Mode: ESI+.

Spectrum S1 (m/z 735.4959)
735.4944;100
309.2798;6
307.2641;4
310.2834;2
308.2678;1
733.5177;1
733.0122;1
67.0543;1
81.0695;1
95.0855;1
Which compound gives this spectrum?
Small ions: 95.0855 C7H11+, 81.0695 C6H9+, 67.0543 C5H7+. Observed at 1508 s.

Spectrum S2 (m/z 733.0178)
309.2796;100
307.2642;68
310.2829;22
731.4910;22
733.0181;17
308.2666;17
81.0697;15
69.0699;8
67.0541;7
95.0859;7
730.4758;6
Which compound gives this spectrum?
Small ions: 95.0859 C7H11+, 81.0697 C6H9+, 69.0699 C5H9+, 67.0541 C5H7+. Observed at 1509 s.

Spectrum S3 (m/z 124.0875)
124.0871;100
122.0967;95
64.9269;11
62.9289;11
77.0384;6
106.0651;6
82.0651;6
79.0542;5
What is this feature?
Ion formula probably C6H10N3+. Observed at 1509 s.

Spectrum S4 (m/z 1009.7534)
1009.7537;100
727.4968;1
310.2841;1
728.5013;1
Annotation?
Likely formula C56H106O13 ([M+Na]+, ion C56H106NaO13+). A better scan would help confirm this. Observed at 1510 s.
Candidates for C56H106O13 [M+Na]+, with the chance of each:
CCCCCCCCC=CCCCCCCCC(=O)OCCOCCOCCOCCOCCOCCOCCOCCOCCOCCOC(=O)CCCCCCCC=CCCCCCCCC (in silico) 13%
none of these 87%

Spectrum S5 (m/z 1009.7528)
1009.7537;100 "C56H106NaO13+ (precursor)"
727.4956;2
728.5029;1
799.5176;1 "C41H76NaO13+"
309.2794;1 "C20H37O2+"
310.2824;1
813.5336;1 "C42H78NaO13+"
What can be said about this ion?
Likely formula C56H106O13 ([M+Na]+, ion C56H106NaO13+). Observed at 1512 s.
Candidates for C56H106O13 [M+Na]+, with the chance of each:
CCCCCCCCC=CCCCCCCCC(=O)OCCOCCOCCOCCOCCOCCOCCOCCOCCOCCOC(=O)CCCCCCCC=CCCCCCCCC (in silico) 20%
none of these 80%

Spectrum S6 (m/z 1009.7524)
1009.7530;100 "C56H106NaO13+ (precursor)"
727.4968;2
799.5181;1 "C41H76NaO13+"
728.5015;1
310.2837;1
309.2793;1 "C20H37O2+"
Identity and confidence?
Likely formula C56H106O13 ([M+Na]+, ion C56H106NaO13+). Observed at 1513 s.
Candidates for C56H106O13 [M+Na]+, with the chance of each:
CCCCCCCCC=CCCCCCCCC(=O)OCCOCCOCCOCCOCCOCCOCCOCCOCCOCCOC(=O)CCCCCCCC=CCCCCCCCC (in silico) 20%
none of these 80%

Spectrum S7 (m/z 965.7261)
965.7263;100 "C54H102NaO12+ (precursor)"
683.4721;1
755.4926;1 "C39H72NaO12+"
310.2829;1
309.2784;1
Best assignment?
[M+Na]+ of C54H102O12; probably CCCCCCCCC=CCCCCCCCC(=O)OCCOCCOCCOCCOCCOCCOCCOCCOCCOC(=O)CCCCCCCC=CCCCCCCCC or a near isomer. Observed at 1514 s.
Candidates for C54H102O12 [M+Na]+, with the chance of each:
CCCCCCCCC=CCCCCCCCC(=O)OCCOCCOCCOCCOCCOCCOCCOCCOCCOC(=O)CCCCCCCC=CCCCCCCCC 72%
none of these 28%

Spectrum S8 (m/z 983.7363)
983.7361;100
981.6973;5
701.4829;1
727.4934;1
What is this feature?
Ion formula probably C54H104NaO13+. Another ion of the same compound would help confirm this. Observed at 1514 s.

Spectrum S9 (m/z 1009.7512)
1009.7521;100 "C56H106NaO13+ (precursor)"
727.4958;2
728.4999;1
799.5162;1 "C41H76NaO13+"
309.2787;1
310.2830;1
Best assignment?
Likely formula C56H106O13 ([M+Na]+, ion C56H106NaO13+). Observed at 1515 s.
Candidates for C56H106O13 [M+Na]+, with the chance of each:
CCCCCCCCC=CCCCCCCCC(=O)OCCOCCOCCOCCOCCOCCOCCOCCOCCOCCOC(=O)CCCCCCCC=CCCCCCCCC (in silico) 20%
none of these 80%

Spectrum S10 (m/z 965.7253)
965.7268;100 "C54H102NaO12+ (precursor)"
683.4704;1
755.4919;1 "C39H72NaO12+"
309.2793;1 "C20H37O2+"
Annotation?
[M+Na]+ of C54H102O12; probably CCCCCCCCC=CCCCCCCCC(=O)OCCOCCOCCOCCOCCOCCOCCOCCOCCOC(=O)CCCCCCCC=CCCCCCCCC or a near isomer. Observed at 1515 s.
Candidates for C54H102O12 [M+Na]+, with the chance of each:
CCCCCCCCC=CCCCCCCCC(=O)OCCOCCOCCOCCOCCOCCOCCOCCOCCOC(=O)CCCCCCCC=CCCCCCCCC 72%
none of these 28%

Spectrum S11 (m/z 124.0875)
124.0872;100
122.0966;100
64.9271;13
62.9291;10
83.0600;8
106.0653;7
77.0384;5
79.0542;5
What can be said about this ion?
Ion formula probably C6H10N3+. Observed at 1527 s.

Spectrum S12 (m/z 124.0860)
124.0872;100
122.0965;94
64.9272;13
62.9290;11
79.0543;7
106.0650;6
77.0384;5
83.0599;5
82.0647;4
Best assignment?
Small ions: 79.0543 C6H7+, 77.0384 C6H5+. Observed at 1529 s.

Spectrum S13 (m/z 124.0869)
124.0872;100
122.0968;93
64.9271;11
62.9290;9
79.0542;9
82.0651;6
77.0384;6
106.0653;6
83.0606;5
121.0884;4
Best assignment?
Ion formula probably C6H10N3+. Observed at 1531 s.

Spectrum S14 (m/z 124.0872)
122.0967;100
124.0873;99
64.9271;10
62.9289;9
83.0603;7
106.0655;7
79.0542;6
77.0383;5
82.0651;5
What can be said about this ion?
Ion formula probably C6H10N3+. Observed at 1533 s.

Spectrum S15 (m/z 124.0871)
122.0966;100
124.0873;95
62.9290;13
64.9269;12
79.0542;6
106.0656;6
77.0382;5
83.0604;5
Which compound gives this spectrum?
Ion formula probably C6H10N3+. Observed at 1534 s.

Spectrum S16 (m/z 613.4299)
613.4296;100 "C32H62NaO9+ (precursor)"
309.2791;2 "C20H37O2+"
283.2648;1 "C18H35O2+"
310.2840;1
Identity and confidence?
Likely formula C32H62O9 ([M+Na]+, ion C32H62NaO9+). A better scan would help confirm this. Observed at 1535 s.
Candidates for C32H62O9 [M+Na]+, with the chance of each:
CCCCCCCCC=CCCCCCCCC(=O)OCCOCCOCCOCCOCCOCCOCCO (in silico) 15%
none of these 85%

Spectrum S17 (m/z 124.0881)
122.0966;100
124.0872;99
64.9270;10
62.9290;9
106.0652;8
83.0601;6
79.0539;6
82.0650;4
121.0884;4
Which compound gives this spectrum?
Ion formula probably C6H10N3+. Observed at 1542 s.

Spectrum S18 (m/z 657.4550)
657.4555;100 "C34H66NaO10+ (precursor)"
309.2801;4 "C20H37O2+"
283.2646;3 "C18H35O2+"
310.2841;1
284.2665;1
626.9380;1
626.4373;1
622.9360;1
Which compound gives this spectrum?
[M+Na]+ of C34H66O10; probably CCCCCCCCC=CCCCCCCCC(=O)OCCOCCOCCOCCOCCOCCOCCOCCO or a near isomer. Observed at 1545 s.
Candidates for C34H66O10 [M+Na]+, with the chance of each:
CCCCCCCCC=CCCCCCCCC(=O)OCCOCCOCCOCCOCCOCCOCCOCCO 70%
none of these 30%

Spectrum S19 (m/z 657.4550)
657.4554;100 "C34H66NaO10+ (precursor)"
309.2792;4 "C20H37O2+"
283.2644;4 "C18H35O2+"
310.2839;1
284.2674;1
626.4385;1
69.0694;1 "C5H9+"
Identity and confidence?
[M+Na]+ of C34H66O10; probably CCCCCCCCC=CCCCCCCCC(=O)OCCOCCOCCOCCOCCOCCOCCOCCO or a near isomer. Observed at 1546 s.
Candidates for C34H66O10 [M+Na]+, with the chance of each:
CCCCCCCCC=CCCCCCCCC(=O)OCCOCCOCCOCCOCCOCCOCCOCCO 71%
none of these 29%

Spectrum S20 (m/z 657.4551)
657.4556;100 "C34H66NaO10+ (precursor)"
283.2640;4 "C18H35O2+"
309.2794;4 "C20H37O2+"
284.2674;1
310.2831;1
What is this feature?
[M+Na]+ of C34H66O10; probably CCCCCCCCC=CCCCCCCCC(=O)OCCOCCOCCOCCOCCOCCOCCOCCO or a near isomer. Observed at 1549 s.
Candidates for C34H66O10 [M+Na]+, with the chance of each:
CCCCCCCCC=CCCCCCCCC(=O)OCCOCCOCCOCCOCCOCCOCCOCCO 71%
none of these 29%

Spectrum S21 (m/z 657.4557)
657.4548;100 "C34H66NaO10+ (precursor)"
283.2639;4 "C18H35O2+"
309.2791;4 "C20H37O2+"
284.2666;1
310.2821;1
What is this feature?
[M+Na]+ of C34H66O10; probably CCCCCCCCC=CCCCCCCCC(=O)OCCOCCOCCOCCOCCOCCOCCOCCO or a near isomer. Observed at 1551 s.
Candidates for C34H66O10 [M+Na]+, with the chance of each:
CCCCCCCCC=CCCCCCCCC(=O)OCCOCCOCCOCCOCCOCCOCCOCCO 71%
none of these 29%

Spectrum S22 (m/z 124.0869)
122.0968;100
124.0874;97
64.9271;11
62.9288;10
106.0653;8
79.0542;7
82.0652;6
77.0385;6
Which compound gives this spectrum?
Ion formula probably C6H10N3+. Observed at 1552 s.

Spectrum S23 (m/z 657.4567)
657.4542;100 "C34H66NaO10+ (precursor)"
283.2635;4 "C18H35O2+"
309.2791;3 "C20H37O2+"
284.2671;1
310.2827;1
Which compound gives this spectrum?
[M+Na]+ of C34H66O10; probably CCCCCCCCC=CCCCCCCCC(=O)OCCOCCOCCOCCOCCOCCOCCOCCO or a near isomer. Observed at 1552 s.
Candidates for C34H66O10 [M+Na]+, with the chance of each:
CCCCCCCCC=CCCCCCCCC(=O)OCCOCCOCCOCCOCCOCCOCCOCCO 71%
none of these 29%

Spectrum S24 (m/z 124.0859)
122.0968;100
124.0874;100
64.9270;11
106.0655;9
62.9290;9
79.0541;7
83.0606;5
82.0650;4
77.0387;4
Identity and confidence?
Small ions: 79.0541 C6H7+. Observed at 1561 s.

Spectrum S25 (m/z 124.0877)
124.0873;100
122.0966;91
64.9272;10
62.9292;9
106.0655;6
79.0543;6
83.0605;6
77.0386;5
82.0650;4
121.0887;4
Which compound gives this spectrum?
Ion formula probably C6H10N3+. Observed at 1562 s.

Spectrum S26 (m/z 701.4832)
701.4816;100 "C36H70NaO11+ (precursor)"
309.2794;5 "C20H37O2+"
283.2635;4 "C18H35O2+"
284.2664;1
310.2831;1
226.9520;1
90.9770;1
362.9285;1
Annotation?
[M+Na]+ of C36H70O11; a weak lead is CCCCCCCCC=CCCCCCCCC(=O)OCCOCCOCCOCCOCCOCCOCCOCCOCCO or something close to it. Observed at 1568 s.

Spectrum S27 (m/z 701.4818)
701.4825;100 "C36H70NaO11+ (precursor)"
283.2639;6 "C18H35O2+"
309.2803;6 "C20H37O2+"
284.2673;2
310.2836;2
226.9522;1
699.5021;1
69.0698;1 "C5H9+"
362.9282;1
90.9770;1
Which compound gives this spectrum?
[M+Na]+ of C36H70O11; a weak lead is CCCCCCCCC=CCCCCCCCC(=O)OCCOCCOCCOCCOCCOCCOCCOCCOCCO or something close to it. Observed at 1569 s.

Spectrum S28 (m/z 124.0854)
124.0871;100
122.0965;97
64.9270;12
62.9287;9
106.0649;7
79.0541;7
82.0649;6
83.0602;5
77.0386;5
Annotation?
Small ions: 83.0602 C4H7N2+, 82.0649 C5H8N+, 79.0541 C6H7+. Observed at 1576 s.

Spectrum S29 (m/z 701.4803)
701.4811;100 "C36H70NaO11+ (precursor)"
283.2635;6 "C18H35O2+"
309.2796;5 "C20H37O2+"
226.9505;1
284.2673;1
310.2819;1
362.9281;1
90.9767;1
69.0696;1 "C5H9+"
699.0025;1
What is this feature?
[M+Na]+ of C36H70O11; a weak lead is CCCCCCCCC=CCCCCCCCC(=O)OCCOCCOCCOCCOCCOCCOCCOCCOCCO or something close to it. Observed at 1576 s.

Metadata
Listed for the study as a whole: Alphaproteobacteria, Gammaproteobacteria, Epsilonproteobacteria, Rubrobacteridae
Acquired on: maXis
Preparation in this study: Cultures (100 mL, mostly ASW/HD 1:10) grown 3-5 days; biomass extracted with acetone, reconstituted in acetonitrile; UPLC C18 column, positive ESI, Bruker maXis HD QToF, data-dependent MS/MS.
Material: bacterial cells
Method: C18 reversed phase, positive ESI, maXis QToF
Extract: acetone extract of biomass
Title: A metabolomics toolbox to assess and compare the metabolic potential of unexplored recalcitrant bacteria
